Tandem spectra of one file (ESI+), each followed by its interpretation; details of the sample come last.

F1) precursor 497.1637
> 145.0467 1
> 171.0400 2
> 172.0505 1
> 185.0431 2
> 201.0074 1
> 219.0205 3
> 237.0285 3
> 257.0685 6
> 294.0710 3
> 310.0363 1
> 328.0484 1
> 334.1021 2
> 335.1099 68 C15H20NaO7+ (loss of C6H10O5)
> 336.1131 14
> 337.0908 1
> 337.1206 1
> 369.0862 3
> 387.0968 1
> 495.1464 2
> 497.1628 100 C21H30NaO12+ (precursor)
-> C21H30NaO12+; most likely C21H30O12 as [M+Na]+. No structure assigned. This scan alone may not settle the call. RT = 208 s

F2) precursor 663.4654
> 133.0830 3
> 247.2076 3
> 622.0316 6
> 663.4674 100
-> Ion formula probably C33H68NaO11+. Another ion of the same compound would help confirm this. RT = 486 s

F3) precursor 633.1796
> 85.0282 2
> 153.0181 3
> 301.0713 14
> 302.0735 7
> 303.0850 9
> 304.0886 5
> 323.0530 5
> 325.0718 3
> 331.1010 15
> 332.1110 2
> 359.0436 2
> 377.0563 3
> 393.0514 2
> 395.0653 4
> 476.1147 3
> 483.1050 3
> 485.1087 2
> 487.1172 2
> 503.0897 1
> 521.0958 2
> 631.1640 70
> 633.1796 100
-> Ion formula C28H34NaO15+; adduct and structure open. RT = 245 s

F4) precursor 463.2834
> 81.0701 5 C6H9+
> 95.0857 7 C7H11+
> 98.9843 7 H4O4P+
> 107.0856 3
> 109.1000 6
> 119.0842 2
> 121.1018 2
> 123.1177 4
> 127.0151 12 C2H8O4P+
> 133.1022 2
> 135.1164 3
> 137.1326 2
> 147.1180 3
> 155.0099 9 C3H8O5P+
> 161.1337 2
> 183.0414 6 C5H12O5P+
> 201.0523 7 C5H14O6P+
> 245.2289 2
> 263.2355 3
> 337.2741 100 C21H37O3+ (loss of C2H7O4P)
> 338.2769 24
> 339.2792 3
-> Tentatively CCCCCC=CCC=CCCCCCCCC(=O)OCC(O)COP(=O)(O)OCC or a related isomer (C23H43O7P, [M+H]+). Likely class: Glycerophospholipids. RT = 450 s.
Structure candidates for C23H43O7P [M+H]+, most likely first: 0.41 CCCCCC=CCC=CCCCCCCCC(=O)OCC(O)COP(=O)(O)OCC; 0.05 CCCCCC=CCC=CCCCCCCCC(=O)OC(CO)COP(=O)(O)OCC (in silico); 0.54 other

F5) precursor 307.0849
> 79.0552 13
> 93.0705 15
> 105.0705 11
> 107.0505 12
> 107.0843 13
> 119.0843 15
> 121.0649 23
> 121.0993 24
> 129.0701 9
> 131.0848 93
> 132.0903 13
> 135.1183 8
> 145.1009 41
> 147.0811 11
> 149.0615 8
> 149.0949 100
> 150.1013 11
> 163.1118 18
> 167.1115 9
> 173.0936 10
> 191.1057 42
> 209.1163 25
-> Ion formula probably C12H19O7S+. This spectrum alone may not be enough to confirm it. RT = 163 s

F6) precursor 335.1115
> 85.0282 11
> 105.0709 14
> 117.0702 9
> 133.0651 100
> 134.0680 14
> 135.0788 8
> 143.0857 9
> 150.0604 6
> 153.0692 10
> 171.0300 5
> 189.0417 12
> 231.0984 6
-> Low-mass fragments fit 143.0857 C11H11+, 117.0702 C9H9+, 85.0282 C4H5O2+. Formula: undetermined. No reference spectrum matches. RT = 237 s

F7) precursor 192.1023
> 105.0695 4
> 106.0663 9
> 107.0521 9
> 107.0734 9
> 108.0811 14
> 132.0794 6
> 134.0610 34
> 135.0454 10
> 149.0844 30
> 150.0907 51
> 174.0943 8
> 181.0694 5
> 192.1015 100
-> Ion formula C11H14NO2+; adduct and structure open. This scan alone may not settle the call. RT = 166 s

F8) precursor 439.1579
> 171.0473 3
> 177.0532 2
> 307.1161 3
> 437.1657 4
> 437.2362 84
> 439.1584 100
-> Ion formula probably C19H28NaO10+. Another ion of the same compound would help confirm this. RT = 210 s

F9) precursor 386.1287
> 92.0503 4 C6H6N+
> 133.0777 5
> 156.0129 7
> 215.0920 7 C11H11N4O+ (loss of C7H9NO2S)
> 229.1077 100 C12H13N4O+ (loss of C6H7NO2S)
> 230.1125 48
> 231.1222 38
> 293.0707 11 C12H13N4O3S+ (loss of C6H7N)
> 305.1175 5
> 320.1504 5 C18H18N5O+ (loss of H2O2S)
> 345.0568 14
> 346.0688 11
> 361.0931 12
> 386.1293 35 C18H20N5O3S+ (precursor)
-> Ion formula probably C18H20N5O3S+. This spectrum alone may not be enough to confirm it. RT = 352 s

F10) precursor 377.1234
> 145.0277 21 C9H5O2+
> 151.0394 14 C8H7O3+
> 158.0719 9
> 161.0607 12
> 161.0941 7
> 173.0955 8 C12H13O+
> 175.0760 11 C11H11O2+
> 177.0539 40 C10H9O3+
> 177.0916 12 C11H13O2+
> 186.0666 7
> 187.0745 15 C12H11O2+ (loss of C7H10O6)
> 188.0473 7
> 189.0917 12 C12H13O2+ (loss of C7H8O6)
> 201.0910 100 C13H13O2+ (loss of C6H8O6)
> 202.0963 12
> 203.1062 10 C13H15O2+ (loss of C6H6O6)
> 214.0614 10
> 227.1064 15 C15H15O2+ (loss of C4H6O6)
> 229.0861 14 C14H13O3+ (loss of C5H8O5)
> 232.0733 17 C13H12O4+•
> 255.1002 11
> 273.1132 30
-> C19H21O8+; most likely C19H20O8 as [M+H]+. No structure assigned. RT = 269 s

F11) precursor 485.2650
> 67.0547 4 C5H7+
> 81.0671 5
> 83.0873 5
> 95.0863 7 C7H11+
> 109.1029 5
> 123.1131 4
> 133.1032 5
> 135.1156 4
> 147.1151 5
> 148.9976 100 C2H7NaO4P+
> 167.0025 5
> 223.0380 6
> 263.2354 5
> 321.2365 7
> 337.2068 4
> 337.2747 66
> 338.2761 20
> 485.2646 39 C23H43NaO7P+ (precursor)
-> Tentatively CCCCCC=CCC=CCCCCCCCC(=O)OCC(O)COP(=O)(O)OCC or a related isomer (C23H43O7P, [M+Na]+). Likely class: Glycerophospholipids. RT = 451 s.
Structure candidates for C23H43O7P [M+Na]+, most likely first: 0.35 CCCCCC=CCC=CCCCCCCCC(=O)OCC(O)COP(=O)(O)OCC; 0.07 CCCCCC=CCC=CCCCCCCCC(=O)OCC(O)COP(=O)(OC)OC (in silico); 0.58 other

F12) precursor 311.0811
> 92.0496 19 C6H6N+ (*c1ccc(N)cc1)
> 93.0549 2
> 108.0445 37 C6H6NO+
> 109.0476 2
> 110.0596 3
> 120.0553 2
> 125.0578 3
> 127.0501 4
> 141.0533 4
> 154.0610 12 C6H8N3O2+ (*Nc1cc(OC)nc(OC)n1)
> 155.0683 8
> 156.0114 38 C6H6NO2S+ (*S(=O)(=O)c1ccc(N)cc1)
> 156.0767 100 C6H10N3O2+ (*Nc1cc(OC)nc(OC)n1)
> 157.0143 3
> 157.0795 6
> 173.0584 8
> 218.0230 8 C6H8N3O4S+ (*S(=O)(=O)Nc1cc(OC)nc(OC)n1)
> 230.0799 4
> 236.0330 1
> 245.1031 12 C12H13N4O2+ (loss of H2O2S)
> 246.1061 2
> 311.0811 19 C12H15N4O4S+ (precursor)
-> [M+H]+ of C12H14N4O4S, probably Sulfadimethoxine, COc1cc(NS(=O)(=O)c2ccc(N)cc2)nc(OC)n1. Likely class: Benzene and substituted derivatives. RT = 263 s.
Structure candidates for C12H14N4O4S [M+H]+, most likely first: 0.79 Sulfadimethoxine, COc1cc(NS(=O)(=O)c2ccc(N)cc2)nc(OC)n1; 0.09 sulphamoprine, COc1cc(OC)nc(NS(=O)(=O)c2ccc(N)cc2)n1; 0.05 Sulfadoxine, COc1ncnc(NS(=O)(=O)c2ccc(N)cc2)c1OC; 0.07 other

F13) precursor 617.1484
> 287.0552 100 C15H11O6+
> 288.0586 16
> 289.0590 4
> 309.0362 5 C15H10NaO6+
> 331.1013 7 C14H19O9+
> 331.9553 3
> 343.0132 4 C9H11O14+
> 361.0258 15 C9H13O15+
> 379.0338 17
> 380.0353 3
> 393.9718 4
> 413.9799 4
> 415.9754 3
> 449.1089 11 C21H21O11+ (loss of C6H9NaO4)
> 450.1126 4
> 455.9863 5
> 475.9939 6
> 477.9874 9
> 487.0525 4
> 540.0079 24
> 558.0190 8
> 617.1490 60 C27H30NaO15+ (precursor)
-> C27H30NaO15+; most likely C27H30O15 as [M+Na]+. No structure assigned. RT = 228 s

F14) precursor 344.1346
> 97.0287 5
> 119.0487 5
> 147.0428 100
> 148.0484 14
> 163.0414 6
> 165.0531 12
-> Ion formula probably C15H22NO8+. Another ion of the same compound would help confirm this. RT = 121 s

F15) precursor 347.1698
> 85.0288 5 C4H5O2+
> 93.0700 5 C7H9+
> 95.0855 3
> 107.0865 9
> 109.0260 3
> 109.0651 100 C7H9O+
> 110.0681 9
> 121.0636 14
> 121.1014 6 C9H13+
> 123.0806 7 C8H11O+
> 131.0847 4 C10H11+
> 139.1086 4
> 149.0954 34 C10H13O+ (loss of C6H14O7)
> 150.0981 3
> 167.1059 17 C10H15O2+ (loss of C6H12O6)
> 185.0957 3
> 185.1181 9
> 271.0881 2
-> C16H27O8+; most likely C16H26O8 as [M+H]+. No structure assigned. RT = 170 s

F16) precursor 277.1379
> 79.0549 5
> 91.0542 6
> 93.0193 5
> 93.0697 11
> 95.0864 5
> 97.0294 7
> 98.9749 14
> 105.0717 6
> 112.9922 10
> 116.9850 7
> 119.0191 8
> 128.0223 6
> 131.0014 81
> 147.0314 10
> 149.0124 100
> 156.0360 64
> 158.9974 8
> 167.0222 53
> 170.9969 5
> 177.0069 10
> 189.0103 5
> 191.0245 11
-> Reads as calcium adduct ion (CaC11H27NO2S+). RT = 407 s

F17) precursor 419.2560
> 98.9847 33 H4O4P+
> 116.9926 3
> 155.0103 100 C3H8O5P+
> 156.0128 5
> 173.0225 6
> 183.0417 59 C5H12O5P+
-> Ion formula C21H40O6P+; adduct and structure open. Likely class: Glycerophospholipids. This scan alone may not settle the call. RT = 454 s

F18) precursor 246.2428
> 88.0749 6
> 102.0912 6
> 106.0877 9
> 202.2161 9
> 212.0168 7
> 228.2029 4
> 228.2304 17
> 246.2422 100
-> Ion formula C14H32NO2+; adduct and structure open. This scan alone may not settle the call. RT = 303 s

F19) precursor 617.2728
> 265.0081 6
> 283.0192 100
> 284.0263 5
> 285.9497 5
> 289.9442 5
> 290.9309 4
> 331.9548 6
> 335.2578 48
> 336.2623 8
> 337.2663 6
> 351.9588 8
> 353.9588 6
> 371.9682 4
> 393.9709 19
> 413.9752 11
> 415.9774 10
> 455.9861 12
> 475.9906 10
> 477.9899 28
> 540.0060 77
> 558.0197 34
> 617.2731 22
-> C27H47NaO12P+; most likely C27H47O12P as [M+Na]+. No structure assigned. Much of the strong signal is not assigned to this ion. RT = 373 s

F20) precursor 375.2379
> 81.0709 4
> 95.0852 9 C7H11+
> 97.1016 5 C7H13+
> 99.0813 3
> 107.0859 16 C8H11+
> 109.0953 3
> 111.0802 4
> 121.1012 28 C9H13+
> 125.0933 4
> 135.1146 10
> 136.1159 3
> 137.1313 12
> 139.1109 3
> 149.1324 5 C11H17+
> 177.1642 100 C13H21+ (loss of C6H14O7)
> 178.1664 11
> 195.1751 18 C13H23O+ (loss of C6H12O6)
> 213.1851 12 C13H25O2+ (loss of C6H10O5)
-> Tentatively Tsangane L 3-glucoside, CC1=C(CCC(C)O)C(C)(C)CC(OC2OC(CO)C(O)C(O)C2O)C1 or a related isomer (C19H34O7, [M+H]+). Likely class: Prenol lipids. RT = 235 s.
Structure candidates for C19H34O7 [M+H]+, most likely first: 0.34 Tsangane L 3-glucoside, CC1=C(CCC(C)O)C(C)(C)CC(OC2OC(CO)C(O)C(O)C2O)C1; 0.12 CC1=C(CCC(C)OC2OC(CO)C(O)C(O)C2O)C(C)(C)CC(O)C1; 0.54 other

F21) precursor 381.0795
> 127.0383 4 C6H7O3+
> 173.0305 4
> 183.0456 4
> 191.0347 4 C10H7O4+ (loss of C5H11NaO6)
> 200.0453 12
> 201.0100 5
> 201.0530 7
> 203.0518 100 C6H12NaO6+ (loss of C9H6O4)
> 219.0250 6
> 277.0563 4
> 295.0129 4
> 381.0788 38 C15H18NaO10+ (precursor)
-> C15H18NaO10+; most likely C15H18O10 as [M+Na]+. No structure assigned. This scan alone may not settle the call. RT = 16 s

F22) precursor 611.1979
> 85.0290 2
> 129.0545 2
> 153.0181 4
> 177.0549 2
> 195.0290 2
> 263.0550 1
> 301.0709 100 C16H13O6+
> 302.0744 17
> 303.0860 30 C16H15O6+
> 304.0898 6
> 463.1245 10 C22H23O11+ (loss of C6H12O4)
> 464.1273 2
-> Likely Hesperidin, COc1ccc(C2CC(=O)c3c(O)cc(OC4OC(COC5OC(C)C(O)C(O)C5O)C(O)C(O)C4O)cc3O2)cc1O or a close isomer (C28H34O15, [M+H]+). Likely class: Flavonoids. RT = 245 s.
Structure candidates for C28H34O15 [M+H]+, most likely first: 0.33 Hesperidin, COc1ccc(C2CC(=O)c3c(O)cc(OC4OC(COC5OC(C)C(O)C(O)C5O)C(O)C(O)C4O)cc3O2)cc1O; 0.04 Neohesperidin, COc1ccc(C2CC(=O)c3c(O)cc(OC4OC(CO)C(O)C(O)C4OC4OC(C)C(O)C(O)C4O)cc3O2)cc1O; 0.04 Clematin, COc1cc(C2CC(=O)c3c(O)cc(OC4OC(COC5OC(C)C(O)C(O)C5O)C(O)C(O)C4O)cc3O2)ccc1O; 0.04 COc1ccc(C=CC(=O)c2c(O)cc(OC3OC(CO)C(O)C(O)C3OC3OC(C)C(O)C(O)C3O)cc2O)cc1O; 0.55 other

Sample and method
Source given for the study: food metagenome
MS platform: maXis
Preparation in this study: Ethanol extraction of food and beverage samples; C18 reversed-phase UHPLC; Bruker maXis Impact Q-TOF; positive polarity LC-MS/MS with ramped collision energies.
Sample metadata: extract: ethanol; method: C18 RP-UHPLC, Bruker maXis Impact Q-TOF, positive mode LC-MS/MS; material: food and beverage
Project: Global Foodomics dataset 3500
